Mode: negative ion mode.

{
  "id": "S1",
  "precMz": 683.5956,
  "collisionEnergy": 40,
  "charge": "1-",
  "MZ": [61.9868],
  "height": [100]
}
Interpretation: Tentative composition C40H79N2O6-. This ion alone may not settle the call. Some main peaks are unassigned, so the spectrum may be mixed. It comes off at 14.2 min.

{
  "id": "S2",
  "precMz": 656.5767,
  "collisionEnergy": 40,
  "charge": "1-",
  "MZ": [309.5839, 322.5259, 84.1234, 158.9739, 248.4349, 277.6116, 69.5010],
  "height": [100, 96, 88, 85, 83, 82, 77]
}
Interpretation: Tentative composition C40H79ClNO3-. This ion alone may not settle the call. Some main peaks are unassigned, so the spectrum may be mixed. It comes off at 14.2 min.

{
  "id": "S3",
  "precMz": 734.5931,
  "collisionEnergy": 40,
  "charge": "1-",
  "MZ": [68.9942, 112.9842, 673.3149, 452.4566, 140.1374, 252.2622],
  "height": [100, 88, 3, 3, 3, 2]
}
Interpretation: The ion is C42H81NNaO7-. This ion alone may not settle the call. Some main peaks are unassigned, so the spectrum may be mixed. It comes off at 14.2 min.

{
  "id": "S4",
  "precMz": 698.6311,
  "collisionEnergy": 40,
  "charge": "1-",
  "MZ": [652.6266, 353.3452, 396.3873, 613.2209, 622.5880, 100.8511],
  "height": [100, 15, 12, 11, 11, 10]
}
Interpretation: Tentative composition C42H84NO6-. This ion alone may not settle the call. It comes off at 14.2 min.

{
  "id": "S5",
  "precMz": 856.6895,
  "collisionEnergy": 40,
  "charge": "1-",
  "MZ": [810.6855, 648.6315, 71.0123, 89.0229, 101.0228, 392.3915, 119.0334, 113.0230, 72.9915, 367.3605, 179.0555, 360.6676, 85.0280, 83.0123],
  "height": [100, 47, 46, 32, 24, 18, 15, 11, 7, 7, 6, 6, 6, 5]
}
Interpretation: The ion is C49H94NO10-. It comes off at 14.2 min.

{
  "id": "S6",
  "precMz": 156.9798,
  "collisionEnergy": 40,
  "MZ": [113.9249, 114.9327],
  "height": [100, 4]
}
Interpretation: Likely inorganic or metal-containing ion. This scan alone may not settle the call. It comes off at 14.3 min.

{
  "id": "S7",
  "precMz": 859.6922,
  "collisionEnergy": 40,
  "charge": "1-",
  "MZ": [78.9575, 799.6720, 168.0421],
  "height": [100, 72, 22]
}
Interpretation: The ion is C48H96N2O8P-. Some main peaks are unassigned, so the spectrum may be mixed. It comes off at 14.3 min.

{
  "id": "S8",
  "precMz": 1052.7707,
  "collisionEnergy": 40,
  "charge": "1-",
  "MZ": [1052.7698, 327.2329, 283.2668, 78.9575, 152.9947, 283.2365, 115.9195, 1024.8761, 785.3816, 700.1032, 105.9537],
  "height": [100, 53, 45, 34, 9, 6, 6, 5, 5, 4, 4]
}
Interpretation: Likely formula C63H108NO9P ([M-H]-, ion C63H107NO9P-). It comes off at 14.3 min.

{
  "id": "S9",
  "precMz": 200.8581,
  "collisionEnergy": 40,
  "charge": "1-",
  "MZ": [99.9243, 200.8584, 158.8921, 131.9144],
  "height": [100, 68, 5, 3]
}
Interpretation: Likely inorganic or metal-containing ion. It comes off at 14.4 min.

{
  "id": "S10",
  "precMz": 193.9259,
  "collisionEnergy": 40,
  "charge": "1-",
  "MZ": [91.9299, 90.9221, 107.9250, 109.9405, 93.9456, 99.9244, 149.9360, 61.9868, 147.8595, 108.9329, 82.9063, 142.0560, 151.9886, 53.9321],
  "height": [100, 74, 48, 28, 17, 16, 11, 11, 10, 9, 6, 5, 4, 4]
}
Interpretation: Likely inorganic or metal-containing ion. It comes off at 14.4 min.

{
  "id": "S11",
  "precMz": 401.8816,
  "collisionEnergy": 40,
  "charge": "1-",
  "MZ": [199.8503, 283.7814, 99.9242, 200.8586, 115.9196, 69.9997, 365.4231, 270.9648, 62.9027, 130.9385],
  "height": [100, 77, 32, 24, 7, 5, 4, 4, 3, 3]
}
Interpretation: Likely inorganic or metal-containing ion. It comes off at 14.4 min.

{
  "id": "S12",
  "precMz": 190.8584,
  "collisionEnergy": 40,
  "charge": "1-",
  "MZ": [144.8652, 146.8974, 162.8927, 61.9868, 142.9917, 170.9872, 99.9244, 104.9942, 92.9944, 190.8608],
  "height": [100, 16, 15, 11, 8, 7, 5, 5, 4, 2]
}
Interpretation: Likely inorganic or metal-containing ion. It comes off at 14.4 min.

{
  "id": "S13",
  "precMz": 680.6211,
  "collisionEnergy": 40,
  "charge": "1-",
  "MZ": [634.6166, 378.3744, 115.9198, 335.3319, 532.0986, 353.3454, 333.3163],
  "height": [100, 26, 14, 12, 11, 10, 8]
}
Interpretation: The ion is C42H82NO5-. It comes off at 14.4 min.

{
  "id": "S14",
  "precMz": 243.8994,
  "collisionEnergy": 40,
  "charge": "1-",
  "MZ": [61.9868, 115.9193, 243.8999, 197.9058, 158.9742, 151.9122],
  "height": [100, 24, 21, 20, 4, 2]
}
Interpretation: Likely inorganic or metal-containing ion. This scan alone may not settle the call. It comes off at 14.5 min.

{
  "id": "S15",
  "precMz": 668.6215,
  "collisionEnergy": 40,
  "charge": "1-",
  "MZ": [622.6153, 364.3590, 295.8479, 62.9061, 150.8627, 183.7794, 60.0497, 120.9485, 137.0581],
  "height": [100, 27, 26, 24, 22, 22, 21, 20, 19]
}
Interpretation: The ion is C41H82NO5-. Some main peaks are unassigned, so the spectrum may be mixed. It comes off at 14.5 min.

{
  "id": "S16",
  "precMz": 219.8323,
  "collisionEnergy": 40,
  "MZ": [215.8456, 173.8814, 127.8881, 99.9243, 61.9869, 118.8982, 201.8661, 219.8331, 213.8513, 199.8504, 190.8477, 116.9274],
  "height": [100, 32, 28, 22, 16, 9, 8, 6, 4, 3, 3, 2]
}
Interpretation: Likely inorganic or metal-containing ion. It comes off at 14.5 min.

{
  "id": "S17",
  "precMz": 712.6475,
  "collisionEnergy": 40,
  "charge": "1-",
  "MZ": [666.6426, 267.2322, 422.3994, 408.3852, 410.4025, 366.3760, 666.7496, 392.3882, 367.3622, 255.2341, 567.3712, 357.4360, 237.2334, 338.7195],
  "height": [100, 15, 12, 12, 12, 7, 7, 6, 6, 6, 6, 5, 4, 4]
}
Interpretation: The ion is C43H86NO6-. It comes off at 14.5 min.

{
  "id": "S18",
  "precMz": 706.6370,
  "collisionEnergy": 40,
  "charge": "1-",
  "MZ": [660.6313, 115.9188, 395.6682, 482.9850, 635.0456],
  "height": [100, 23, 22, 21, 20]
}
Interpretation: The ion is C44H84NO5-. It comes off at 14.5 min.

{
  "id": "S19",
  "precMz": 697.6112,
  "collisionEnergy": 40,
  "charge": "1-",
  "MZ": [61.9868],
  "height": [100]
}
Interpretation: Tentative composition C41H81N2O6-. This ion alone may not settle the call. Some main peaks are unassigned, so the spectrum may be mixed. It comes off at 14.5 min.

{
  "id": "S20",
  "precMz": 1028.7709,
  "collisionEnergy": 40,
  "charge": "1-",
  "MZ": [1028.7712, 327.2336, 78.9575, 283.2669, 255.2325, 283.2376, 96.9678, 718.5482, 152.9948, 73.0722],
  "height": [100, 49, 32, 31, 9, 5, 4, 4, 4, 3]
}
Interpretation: Likely formula C61H108NO9P ([M-H]-, ion C61H107NO9P-). It comes off at 14.5 min.

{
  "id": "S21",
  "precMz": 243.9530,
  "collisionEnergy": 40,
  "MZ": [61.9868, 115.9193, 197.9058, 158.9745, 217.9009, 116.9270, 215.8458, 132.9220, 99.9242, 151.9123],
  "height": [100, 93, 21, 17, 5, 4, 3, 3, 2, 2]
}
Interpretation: Likely inorganic or metal-containing ion. The spectrum may be mixed. It comes off at 14.5 min.

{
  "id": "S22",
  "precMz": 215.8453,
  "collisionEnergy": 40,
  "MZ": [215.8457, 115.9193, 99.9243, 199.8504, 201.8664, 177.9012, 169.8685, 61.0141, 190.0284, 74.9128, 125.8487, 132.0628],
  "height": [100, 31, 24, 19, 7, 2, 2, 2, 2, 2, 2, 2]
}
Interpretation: Likely inorganic or metal-containing ion. It comes off at 14.5 min.

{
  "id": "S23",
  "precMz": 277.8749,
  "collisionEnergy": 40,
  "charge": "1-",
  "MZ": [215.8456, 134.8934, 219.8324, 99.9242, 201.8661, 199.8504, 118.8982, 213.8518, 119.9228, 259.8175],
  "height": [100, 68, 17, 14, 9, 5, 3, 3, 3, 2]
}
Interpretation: Likely inorganic or metal-containing ion. It comes off at 14.5 min.

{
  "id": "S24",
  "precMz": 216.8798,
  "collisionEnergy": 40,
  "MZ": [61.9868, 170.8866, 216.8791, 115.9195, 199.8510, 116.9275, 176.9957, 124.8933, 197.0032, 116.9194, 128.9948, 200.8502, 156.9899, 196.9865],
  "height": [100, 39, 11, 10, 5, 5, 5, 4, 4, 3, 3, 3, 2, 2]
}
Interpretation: Likely inorganic or metal-containing ion. It comes off at 14.5 min.

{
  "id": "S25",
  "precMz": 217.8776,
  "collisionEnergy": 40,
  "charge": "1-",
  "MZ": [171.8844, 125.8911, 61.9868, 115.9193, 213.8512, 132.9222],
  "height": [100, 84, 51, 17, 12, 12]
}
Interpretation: Likely inorganic or metal-containing ion. It comes off at 14.6 min.

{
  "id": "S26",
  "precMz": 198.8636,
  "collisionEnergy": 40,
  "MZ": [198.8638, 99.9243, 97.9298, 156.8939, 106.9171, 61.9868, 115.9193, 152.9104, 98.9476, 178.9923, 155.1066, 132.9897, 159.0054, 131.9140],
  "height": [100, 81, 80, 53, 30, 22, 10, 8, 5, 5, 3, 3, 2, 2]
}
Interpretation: Likely inorganic or metal-containing ion. It comes off at 14.6 min.

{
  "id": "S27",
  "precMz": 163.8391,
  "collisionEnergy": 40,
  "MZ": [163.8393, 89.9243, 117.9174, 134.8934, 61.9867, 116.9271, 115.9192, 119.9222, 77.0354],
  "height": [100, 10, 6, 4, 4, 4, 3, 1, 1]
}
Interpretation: Likely inorganic or metal-containing ion. It comes off at 14.6 min.

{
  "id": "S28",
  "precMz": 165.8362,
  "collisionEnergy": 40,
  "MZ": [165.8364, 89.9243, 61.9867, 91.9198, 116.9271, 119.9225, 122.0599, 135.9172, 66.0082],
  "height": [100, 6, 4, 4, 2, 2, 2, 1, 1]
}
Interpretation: Likely inorganic or metal-containing ion. It comes off at 14.6 min.

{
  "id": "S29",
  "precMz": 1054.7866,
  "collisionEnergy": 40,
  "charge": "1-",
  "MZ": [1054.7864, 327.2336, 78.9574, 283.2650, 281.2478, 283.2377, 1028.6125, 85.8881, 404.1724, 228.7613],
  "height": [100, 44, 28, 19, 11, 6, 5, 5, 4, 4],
  "annotation": ["C63H109NO9P- (precursor)", "C22H31O2-", "", "C18H35O2-", "C18H33O2-", "", "", "", "", ""]
}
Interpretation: Likely formula C63H110NO9P ([M-H]-, ion C63H109NO9P-). It comes off at 14.6 min.
Ranked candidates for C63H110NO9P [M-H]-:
CCC=CCC=CCC=CCC=CCC=CCC=CCCC(=O)OC(COC(=O)CCCCCCCCCCCCCCCCC)COP(=O)(O)OCCNC(=O)CCCCCCCC=CCCCCCCCC (11%)
CCC=CCC=CCC=CCC=CCC=CCC=CCCC(=O)OCC(COP(=O)(O)OCCNC(=O)CCCCCCCCCCCCCCCCC)OC(=O)CCCCCCCCCC=CCCCCCC (5%)
not listed (84%)

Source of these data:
Organism: Mus musculus
Instrument: Thermo Q Exactive Plus Orbitrap
Study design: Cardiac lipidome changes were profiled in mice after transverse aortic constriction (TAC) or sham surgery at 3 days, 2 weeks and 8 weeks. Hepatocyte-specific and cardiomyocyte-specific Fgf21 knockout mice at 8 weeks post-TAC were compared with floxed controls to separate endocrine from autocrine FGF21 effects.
This injection: time: 3 days post-surgery; method: negative ion mode, reversed phase C18; treatment: sham surgery (control); material: heart; genotype: Fgf21 floxed control (wild type)
Data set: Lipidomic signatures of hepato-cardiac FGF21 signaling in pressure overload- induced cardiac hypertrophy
